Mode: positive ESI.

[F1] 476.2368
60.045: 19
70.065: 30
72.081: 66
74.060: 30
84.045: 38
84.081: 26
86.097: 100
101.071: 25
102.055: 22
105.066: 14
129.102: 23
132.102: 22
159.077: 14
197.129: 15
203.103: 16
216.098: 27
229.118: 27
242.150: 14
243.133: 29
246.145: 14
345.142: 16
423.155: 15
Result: Best ion formula, uncertain: C19H34N5O9+. Estimated probability 0.53. RT = 1.3 min.
Peaks:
- 60.045: C2H6NO+
- 70.065: C4H8N+
- 72.081: C4H10N+
- 74.060: C3H8NO+
- 84.045: C4H6NO+
- 84.081: C5H10N+
- 86.097: C5H12N+
- 101.071: C4H9N2O+
- 102.055: C4H8NO2+
- 105.066: C3H9N2O2+
- 132.102: C6H14NO2+
- 159.077: C6H11N2O3+
- 197.129: C10H17N2O2+
- 203.103: C8H15N2O4+
- 216.098: C8H14N3O4+
- 229.118: C10H17N2O4+
- 242.150: C11H20N3O3+
- 243.133: C11H19N2O4+
- 246.145: C10H20N3O4+
- 345.142: C13H21N4O7+

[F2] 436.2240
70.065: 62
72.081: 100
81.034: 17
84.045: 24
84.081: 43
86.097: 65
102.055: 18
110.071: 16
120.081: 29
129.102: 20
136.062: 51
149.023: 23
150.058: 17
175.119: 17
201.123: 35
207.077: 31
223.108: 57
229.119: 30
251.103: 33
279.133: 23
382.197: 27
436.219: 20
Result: Fragments with one fitting formula: 110.071 C5H8N3+, 102.055 C4H8NO2+, 86.097 C5H12N+, 84.081 C5H10N+, 84.045 C4H6NO+, 81.034 C5H5O+, 72.081 C4H10N+, 70.065 C4H8N+. Often a marker: 110.071 (histidine immonium), 86.097 (leucine or isoleucine immonium), 84.081 (lysine or pipecolate immonium); isomers are possible. No formula scored well. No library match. RT = 1.3 min

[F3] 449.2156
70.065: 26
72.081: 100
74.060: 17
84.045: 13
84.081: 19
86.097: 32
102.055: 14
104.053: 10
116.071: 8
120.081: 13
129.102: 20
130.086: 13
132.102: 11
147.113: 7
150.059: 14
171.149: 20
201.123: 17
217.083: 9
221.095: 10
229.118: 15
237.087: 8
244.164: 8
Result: Fragments with one fitting formula: 147.113 C6H15N2O2+, 132.102 C6H14NO2+, 116.071 C5H10NO2+, 102.055 C4H8NO2+, 86.097 C5H12N+, 84.081 C5H10N+, 84.045 C4H6NO+, 74.060 C3H8NO+, 72.081 C4H10N+, 70.065 C4H8N+. Often a marker: 86.097 (leucine or isoleucine immonium), 84.081 (lysine or pipecolate immonium), 70.065 (proline immonium); isomers are possible. No formula scored well. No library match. RT = 1.3 min

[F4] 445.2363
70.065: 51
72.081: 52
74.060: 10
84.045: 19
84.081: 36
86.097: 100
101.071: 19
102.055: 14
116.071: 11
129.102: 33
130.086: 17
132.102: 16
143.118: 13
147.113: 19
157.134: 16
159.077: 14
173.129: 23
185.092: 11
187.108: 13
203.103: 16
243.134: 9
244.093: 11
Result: Likely formula C24H32N2O6 ([M+H]+, ion C24H33N2O6+). A better scan would help confirm this. Estimated probability 0.76. RT = 1.3 min.
Peaks:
- 70.065: C4H8N+
- 72.081: C4H10N+
- 74.060: C3H8NO+
- 84.045: C4H6NO+
- 84.081: C5H10N+
- 86.097: C5H12N+
- 101.071: C4H9N2O+
- 102.055: C4H8NO2+
- 116.071: C5H10NO2+
- 132.102: C6H14NO2+
- 143.118: C7H15N2O+
- 147.113: C6H15N2O2+
- 157.134: C8H17N2O+
- 159.077: C6H11N2O3+
- 173.129: C8H17N2O2+
- 185.092: C8H13N2O3+
- 187.108: C8H15N2O3+
- 203.103: C8H15N2O4+
- 243.134: C11H19N2O4+
- 244.093: C11H16O6+•
Candidates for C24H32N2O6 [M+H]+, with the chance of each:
- JBIR-94, COc1cc(CCC(=O)NCCCCNC(=O)CCc2ccc(O)c(OC)c2)ccc1O, p=0.46
- other, p=0.54

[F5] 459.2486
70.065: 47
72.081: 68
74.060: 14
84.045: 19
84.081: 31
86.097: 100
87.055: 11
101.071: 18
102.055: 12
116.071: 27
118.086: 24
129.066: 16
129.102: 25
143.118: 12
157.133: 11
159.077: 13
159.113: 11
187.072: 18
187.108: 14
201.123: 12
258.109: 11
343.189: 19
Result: Fragments with one fitting formula: 159.077 C6H11N2O3+, 143.118 C7H15N2O+, 129.066 C5H9N2O2+, 118.086 C5H12NO2+, 116.071 C5H10NO2+, 102.055 C4H8NO2+, 101.071 C4H9N2O+, 87.055 C3H7N2O+, 86.097 C5H12N+, 84.081 C5H10N+, 84.045 C4H6NO+, 74.060 C3H8NO+, 72.081 C4H10N+, 70.065 C4H8N+. Often a marker: 86.097 (leucine or isoleucine immonium), 84.081 (lysine or pipecolate immonium), 84.045 (glutamate or glutamine fragment); isomers are possible. Formula candidates: C25H35N2O6+, score 0.30. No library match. RT = 1.2 min

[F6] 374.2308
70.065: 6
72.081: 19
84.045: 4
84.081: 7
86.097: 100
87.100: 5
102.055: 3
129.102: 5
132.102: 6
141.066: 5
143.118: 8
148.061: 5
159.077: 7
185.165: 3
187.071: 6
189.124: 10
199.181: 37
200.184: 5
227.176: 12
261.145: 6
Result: Likely formula C17H31N3O6 ([M+H]+, ion C17H32N3O6+). Estimated probability 0.99. RT = 1.3 min.
Peaks:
- 70.065: C4H8N+
- 72.081: C4H10N+
- 84.081: C5H10N+
- 86.097: C5H12N+
- 132.102: C6H14NO2+
- 141.066: C6H9N2O2+
- 143.118: C7H15N2O+
- 148.061: C5H10NO4+
- 159.077: C6H11N2O3+
- 187.071: C7H11N2O4+
- 189.124: C8H17N2O3+
- 199.181: C11H23N2O+
- 227.176: C12H23N2O2+
- 261.145: C11H21N2O5+
Candidates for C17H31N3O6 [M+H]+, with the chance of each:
- Leu-Leu-Glu, CC(C)CC(N)C(=O)NC(CC(C)C)C(=O)NC(CCC(=O)O)C(=O)O, p=0.11
- Ile-Leu-Glu, CCC(C)C(N)C(=O)NC(CC(C)C)C(=O)NC(CCC(=O)O)C(=O)O, p=0.06
- Ile-Ile-Glu, CCC(C)C(N)C(=O)NC(C(=O)NC(CCC(=O)O)C(=O)O)C(C)CC, p=0.04
- other, p=0.79

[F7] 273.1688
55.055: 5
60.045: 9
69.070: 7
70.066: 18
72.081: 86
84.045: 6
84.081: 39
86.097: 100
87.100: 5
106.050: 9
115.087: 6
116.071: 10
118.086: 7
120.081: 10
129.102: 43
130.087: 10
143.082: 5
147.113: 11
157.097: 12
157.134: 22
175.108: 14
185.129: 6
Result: Fragments with one fitting formula: 115.087 C5H11N2O+, 86.097 C5H12N+, 84.081 C5H10N+, 84.045 C4H6NO+, 72.081 C4H10N+, 70.066 C4H8N+, 69.070 C5H9+, 60.045 C2H6NO+. Often a marker: 86.097 (leucine or isoleucine immonium), 84.081 (lysine or pipecolate immonium), 70.066 (proline immonium); isomers are possible. No formula scored well. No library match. RT = 1.2 min

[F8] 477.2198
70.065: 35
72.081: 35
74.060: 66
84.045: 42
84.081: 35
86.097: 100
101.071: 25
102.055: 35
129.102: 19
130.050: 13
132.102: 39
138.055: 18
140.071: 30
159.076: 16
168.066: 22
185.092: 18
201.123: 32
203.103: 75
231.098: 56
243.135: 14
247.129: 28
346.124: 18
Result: Likely formula C19H32N4O10 ([M+H]+, ion C19H33N4O10+). Estimated probability 0.79. RT = 1.4 min.
Peaks:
- 70.065: C4H8N+
- 72.081: C4H10N+
- 74.060: C3H8NO+
- 84.045: C4H6NO+
- 84.081: C5H10N+
- 86.097: C5H12N+
- 101.071: C4H9N2O+
- 102.055: C4H8NO2+
- 130.050: C5H8NO3+
- 132.102: C6H14NO2+
- 138.055: C7H8NO2+
- 140.071: C7H10NO2+
- 159.076: C6H11N2O3+
- 168.066: C8H10NO3+
- 185.092: C8H13N2O3+
- 201.123: C9H17N2O3+
- 203.103: C8H15N2O4+
- 231.098: C9H15N2O5+
- 243.135: C11H19N2O4+
- 247.129: C10H19N2O5+
- 346.124: C13H20N3O8+

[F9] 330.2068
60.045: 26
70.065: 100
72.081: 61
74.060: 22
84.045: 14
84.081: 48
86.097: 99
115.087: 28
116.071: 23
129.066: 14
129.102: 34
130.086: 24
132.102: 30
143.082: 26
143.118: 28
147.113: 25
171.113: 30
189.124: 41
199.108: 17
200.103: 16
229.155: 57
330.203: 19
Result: Fragments with one fitting formula: 129.066 C5H9N2O2+, 116.071 C5H10NO2+, 115.087 C5H11N2O+, 86.097 C5H12N+, 84.081 C5H10N+, 84.045 C4H6NO+, 74.060 C3H8NO+, 72.081 C4H10N+, 70.065 C4H8N+, 60.045 C2H6NO+. Often a marker: 86.097 (leucine or isoleucine immonium), 84.081 (lysine or pipecolate immonium), 70.065 (proline immonium); isomers are possible. Formula candidates: C20H28NO3+, score 0.31. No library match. RT = 1.4 min

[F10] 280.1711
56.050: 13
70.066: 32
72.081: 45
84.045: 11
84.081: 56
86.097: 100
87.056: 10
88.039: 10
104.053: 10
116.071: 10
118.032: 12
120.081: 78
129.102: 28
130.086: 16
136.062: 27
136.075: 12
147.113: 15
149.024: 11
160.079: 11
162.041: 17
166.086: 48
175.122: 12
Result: Fragments with one fitting formula: 116.071 C5H10NO2+, 88.039 C3H6NO2+, 87.056 C3H7N2O+, 86.097 C5H12N+, 84.081 C5H10N+, 84.045 C4H6NO+, 72.081 C4H10N+, 70.066 C4H8N+, 56.050 C3H6N+. Often a marker: 86.097 (leucine or isoleucine immonium), 84.081 (lysine or pipecolate immonium), 70.066 (proline immonium); isomers are possible. Formula candidates: C19H22NO+, score 0.23. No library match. RT = 1.2 min

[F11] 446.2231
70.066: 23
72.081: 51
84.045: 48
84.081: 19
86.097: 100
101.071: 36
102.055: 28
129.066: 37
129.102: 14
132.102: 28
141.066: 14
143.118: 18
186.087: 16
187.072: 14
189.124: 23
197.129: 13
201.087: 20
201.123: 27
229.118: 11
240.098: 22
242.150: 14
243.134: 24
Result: Fragments with one fitting formula: 141.066 C6H9N2O2+, 129.066 C5H9N2O2+, 102.055 C4H8NO2+, 101.071 C4H9N2O+, 86.097 C5H12N+, 84.081 C5H10N+, 84.045 C4H6NO+, 72.081 C4H10N+, 70.066 C4H8N+. Often a marker: 86.097 (leucine or isoleucine immonium), 84.081 (lysine or pipecolate immonium), 84.045 (glutamate or glutamine fragment); isomers are possible. No formula scored well. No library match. RT = 1.2 min

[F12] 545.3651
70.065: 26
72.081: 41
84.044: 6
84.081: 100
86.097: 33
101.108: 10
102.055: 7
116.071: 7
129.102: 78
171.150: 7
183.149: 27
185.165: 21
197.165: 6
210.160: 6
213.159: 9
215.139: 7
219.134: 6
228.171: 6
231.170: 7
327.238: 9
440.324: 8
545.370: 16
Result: Likely formula C25H48N6O7 ([M+H]+, ion C25H49N6O7+). Estimated probability 0.81. RT = 1.3 min.
Peaks:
- 70.065: C4H8N+
- 72.081: C4H10N+
- 84.044: C4H6NO+
- 84.081: C5H10N+
- 86.097: C5H12N+
- 101.108: C5H13N2+
- 102.055: C4H8NO2+
- 116.071: C5H10NO2+
- 171.150: C9H19N2O+
- 183.149: C10H19N2O+
- 185.165: C10H21N2O+
- 197.165: C11H21N2O+
- 210.160: C11H20N3O+
- 213.159: C11H21N2O2+
- 215.139: C10H19N2O3+
- 228.171: C11H22N3O2+
- 231.170: C11H23N2O3+
- 327.238: C16H31N4O3+
- 440.324: C22H42N5O4+
- 545.370: C25H49N6O7+ precursor
Candidates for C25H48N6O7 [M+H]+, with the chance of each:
- CCC(C)C(NC(=O)C(NC(=O)C(NC(=O)C(N)CCCCN)C(C)C)C(C)C)C(=O)NC(CO)C(=O)O (in silico), p=0.09
- CC(C)CC(NC(=O)C(NC(=O)C(NC(=O)C(N)CCCCN)C(C)C)C(C)C)C(=O)NC(CO)C(=O)O (in silico), p=0.03
- other, p=0.88

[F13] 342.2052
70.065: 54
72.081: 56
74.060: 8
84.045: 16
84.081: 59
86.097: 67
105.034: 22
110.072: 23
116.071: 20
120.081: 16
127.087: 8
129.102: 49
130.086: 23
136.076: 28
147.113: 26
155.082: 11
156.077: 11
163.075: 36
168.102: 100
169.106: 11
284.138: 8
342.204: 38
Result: Fragments with one fitting formula: 147.113 C6H15N2O2+, 116.071 C5H10NO2+, 86.097 C5H12N+, 84.081 C5H10N+, 84.045 C4H6NO+, 74.060 C3H8NO+, 72.081 C4H10N+, 70.065 C4H8N+. Often a marker: 86.097 (leucine or isoleucine immonium), 84.081 (lysine or pipecolate immonium), 84.045 (glutamate or glutamine fragment); isomers are possible. No formula scored well. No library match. RT = 1.3 min

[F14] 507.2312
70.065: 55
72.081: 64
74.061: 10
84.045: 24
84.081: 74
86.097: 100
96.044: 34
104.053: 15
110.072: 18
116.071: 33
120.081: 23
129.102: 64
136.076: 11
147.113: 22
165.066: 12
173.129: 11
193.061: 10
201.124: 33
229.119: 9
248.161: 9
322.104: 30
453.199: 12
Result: Precursor loses 3 H2O to 453.199. Fragments with one fitting formula: 116.071 C5H10NO2+, 86.097 C5H12N+, 84.081 C5H10N+, 84.045 C4H6NO+, 74.061 C3H8NO+, 72.081 C4H10N+, 70.065 C4H8N+. Often a marker: 86.097 (leucine or isoleucine immonium), 84.081 (lysine or pipecolate immonium), 84.045 (glutamate or glutamine fragment); isomers are possible. Formula candidates: C29H35N2O4S+, score 0.13. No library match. RT = 1.2 min

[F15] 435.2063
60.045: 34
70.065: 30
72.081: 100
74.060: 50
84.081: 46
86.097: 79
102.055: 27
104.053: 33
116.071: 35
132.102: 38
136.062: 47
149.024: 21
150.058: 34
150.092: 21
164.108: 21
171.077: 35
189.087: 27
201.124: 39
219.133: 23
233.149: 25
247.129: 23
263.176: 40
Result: Best ion formula, uncertain: C17H31N4O9+. A better scan would help confirm this. Estimated probability 0.69. RT = 1.2 min.
Peaks:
- 60.045: C2H6NO+
- 70.065: C4H8N+
- 72.081: C4H10N+
- 74.060: C3H8NO+
- 84.081: C5H10N+
- 86.097: C5H12N+
- 102.055: C4H8NO2+
- 116.071: C5H10NO2+
- 132.102: C6H14NO2+
- 149.024: C8H5O3+
- 150.092: C9H12NO+
- 164.108: C10H14NO+
- 171.077: C7H11N2O3+
- 189.087: C7H13N2O4+
- 201.124: C9H17N2O3+
- 219.133: C9H19N2O4+
- 233.149: C10H21N2O4+
- 247.129: C10H19N2O5+
- 263.176: C15H23N2O2+

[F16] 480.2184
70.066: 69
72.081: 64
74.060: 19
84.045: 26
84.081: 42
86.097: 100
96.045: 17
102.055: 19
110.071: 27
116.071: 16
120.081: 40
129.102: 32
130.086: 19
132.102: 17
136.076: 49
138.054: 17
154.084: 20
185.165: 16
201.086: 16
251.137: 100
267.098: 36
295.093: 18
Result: Fragments with one fitting formula: 116.071 C5H10NO2+, 110.071 C5H8N3+, 102.055 C4H8NO2+, 96.045 C5H6NO+, 86.097 C5H12N+, 84.081 C5H10N+, 84.045 C4H6NO+, 74.060 C3H8NO+, 72.081 C4H10N+, 70.066 C4H8N+. Often a marker: 110.071 (histidine immonium), 86.097 (leucine or isoleucine immonium), 84.081 (lysine or pipecolate immonium); isomers are possible. No formula scored well. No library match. RT = 1.2 min

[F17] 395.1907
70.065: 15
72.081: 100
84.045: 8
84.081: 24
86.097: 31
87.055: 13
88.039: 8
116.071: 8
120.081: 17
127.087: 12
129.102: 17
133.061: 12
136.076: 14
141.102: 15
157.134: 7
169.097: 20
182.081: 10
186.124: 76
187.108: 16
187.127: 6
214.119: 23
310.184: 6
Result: Tentatively Asn-Val-Tyr, CC(C)C(NC(=O)C(N)CC(N)=O)C(=O)NC(Cc1ccc(O)cc1)C(=O)O or a related isomer (C18H26N4O6, [M+H]+). Estimated probability 0.52. RT = 1.3 min.
Peaks:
- 70.065: C4H8N+
- 72.081: C4H10N+
- 84.045: C4H6NO+
- 84.081: C5H10N+
- 86.097: C5H12N+
- 87.055: C3H7N2O+
- 88.039: C3H6NO2+
- 116.071: C5H10NO2+
- 127.087: C6H11N2O+
- 133.061: C4H9N2O3+
- 136.076: C8H10NO+
- 141.102: C7H13N2O+
- 157.134: C8H17N2O+
- 169.097: C8H13N2O2+
- 182.081: C9H12NO3+
- 186.124: C8H16N3O2+
- 187.108: C8H15N2O3+
- 214.119: C9H16N3O3+
Candidates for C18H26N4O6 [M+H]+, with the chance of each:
- Asn-Val-Tyr, CC(C)C(NC(=O)C(N)CC(N)=O)C(=O)NC(Cc1ccc(O)cc1)C(=O)O, p=0.52
- Val-Asn-Tyr, CC(C)C(N)C(=O)NC(CC(N)=O)C(=O)NC(Cc1ccc(O)cc1)C(=O)O, p=0.04
- other, p=0.44

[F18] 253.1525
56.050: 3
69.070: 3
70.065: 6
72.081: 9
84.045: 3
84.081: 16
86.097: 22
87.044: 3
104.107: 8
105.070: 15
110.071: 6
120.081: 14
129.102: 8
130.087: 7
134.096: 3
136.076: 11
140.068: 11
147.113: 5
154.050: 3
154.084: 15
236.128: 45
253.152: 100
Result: Likely formula C11H22N2O3 ([M+Na]+, ion C11H22N2NaO3+). Likely class: Carboxylic acids and derivatives. Estimated probability 0.93. RT = 1.2 min.
Peaks:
- 56.050: C3H6N+
- 69.070: C5H9+
- 70.065: C4H8N+
- 72.081: C4H10N+
- 84.045: C4H6NO+
- 84.081: C5H10N+
- 86.097: C5H12N+
- 87.044: C4H7O2+
- 104.107: C5H14NO+
- 105.070: C8H9+
- 134.096: C9H12N+
- 136.076: C8H10NO+
- 140.068: C5H11NNaO2+
- 147.113: C6H15N2O2+
- 154.084: C6H13NNaO2+

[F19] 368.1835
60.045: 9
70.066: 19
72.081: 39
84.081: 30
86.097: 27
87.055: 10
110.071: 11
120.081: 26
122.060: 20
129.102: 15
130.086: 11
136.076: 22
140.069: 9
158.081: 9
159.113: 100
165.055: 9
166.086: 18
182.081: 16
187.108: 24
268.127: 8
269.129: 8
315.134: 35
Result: Best ion formula, uncertain: C17H26N3O6+. A better scan would help confirm this. Estimated probability 0.66. RT = 1.2 min.
Peaks:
- 60.045: C2H6NO+
- 70.066: C4H8N+
- 72.081: C4H10N+
- 84.081: C5H10N+
- 86.097: C5H12N+
- 87.055: C3H7N2O+
- 110.071: C5H8N3+
- 122.060: C7H8NO+
- 136.076: C8H10NO+
- 158.081: C7H12NO3+
- 159.113: C7H15N2O2+
- 165.055: C9H9O3+
- 166.086: C9H12NO2+
- 182.081: C9H12NO3+
- 187.108: C8H15N2O3+
- 269.129: C16H17N2O2+
- 315.134: C17H19N2O4+
Candidates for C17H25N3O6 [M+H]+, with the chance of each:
- Ser-Val-Tyr, CC(C)C(NC(=O)C(N)CO)C(=O)NC(Cc1ccc(O)cc1)C(=O)O, p=0.18
- Val-Ser-Tyr, CC(C)C(N)C(=O)NC(CO)C(=O)NC(Cc1ccc(O)cc1)C(=O)O, p=0.03
- other, p=0.79

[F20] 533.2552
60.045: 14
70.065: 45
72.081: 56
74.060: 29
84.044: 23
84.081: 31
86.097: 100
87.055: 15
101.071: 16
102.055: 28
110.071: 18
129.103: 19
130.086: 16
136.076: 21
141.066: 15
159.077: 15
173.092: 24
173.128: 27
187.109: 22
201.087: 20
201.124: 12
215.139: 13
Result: Fragments with one fitting formula: 173.092 C7H13N2O3+, 159.077 C6H11N2O3+, 141.066 C6H9N2O2+, 136.076 C8H10NO+, 102.055 C4H8NO2+, 101.071 C4H9N2O+, 87.055 C3H7N2O+, 86.097 C5H12N+, 84.081 C5H10N+, 84.044 C4H6NO+, 74.060 C3H8NO+, 72.081 C4H10N+, 70.065 C4H8N+, 60.045 C2H6NO+. Often a marker: 136.076 (tyrosine immonium), 86.097 (leucine or isoleucine immonium), 84.081 (lysine or pipecolate immonium); isomers are possible. Formula candidates: C20H41N2O14+, score 0.19. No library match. RT = 1.4 min

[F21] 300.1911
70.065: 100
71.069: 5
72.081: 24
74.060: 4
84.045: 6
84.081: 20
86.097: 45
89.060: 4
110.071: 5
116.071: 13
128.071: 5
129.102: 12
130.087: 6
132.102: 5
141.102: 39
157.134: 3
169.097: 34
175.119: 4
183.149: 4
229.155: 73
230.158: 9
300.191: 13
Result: Tentatively Ala-Pro-Ile, CCC(C)C(NC(=O)C1CCCN1C(=O)C(C)N)C(=O)O or a related isomer (C14H25N3O4, [M+H]+). Likely class: Carboxylic acids and derivatives. Estimated probability 0.51. RT = 1.3 min.
Peaks:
- 70.065: C4H8N+
- 72.081: C4H10N+
- 74.060: C3H8NO+
- 84.045: C4H6NO+
- 84.081: C5H10N+
- 86.097: C5H12N+
- 110.071: C5H8N3+
- 116.071: C5H10NO2+
- 128.071: C6H10NO2+
- 132.102: C6H14NO2+
- 141.102: C7H13N2O+
- 169.097: C8H13N2O2+
- 229.155: C11H21N2O3+
- 300.191: C14H26N3O4+ precursor
Candidates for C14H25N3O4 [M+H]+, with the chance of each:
- Ala-Pro-Ile, CCC(C)C(NC(=O)C1CCCN1C(=O)C(C)N)C(=O)O, p=0.10
- Ala-Pro-Leu, CC(C)CC(NC(=O)C1CCCN1C(=O)C(C)N)C(=O)O, p=0.05
- other, p=0.85

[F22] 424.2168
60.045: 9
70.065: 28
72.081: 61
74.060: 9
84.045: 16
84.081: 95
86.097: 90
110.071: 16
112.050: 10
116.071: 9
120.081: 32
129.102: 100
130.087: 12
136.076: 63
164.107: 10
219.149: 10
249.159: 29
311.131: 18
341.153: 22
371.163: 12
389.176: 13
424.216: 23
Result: Fragments with one fitting formula: 116.071 C5H10NO2+, 112.050 C4H6N3O+, 86.097 C5H12N+, 84.081 C5H10N+, 84.045 C4H6NO+, 74.060 C3H8NO+, 72.081 C4H10N+, 70.065 C4H8N+, 60.045 C2H6NO+. Often a marker: 86.097 (leucine or isoleucine immonium), 84.081 (lysine or pipecolate immonium), 84.045 (glutamate or glutamine fragment); isomers are possible. No formula scored well. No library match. RT = 1.3 min

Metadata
Organism: Mus musculus
Instrument: Q Exactive
This injection: method: C18 UHPLC, Q Exactive, positive mode; material: feces; strain: C57BL/6N
Study: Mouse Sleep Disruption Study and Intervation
Keywords: Sleep Disruption
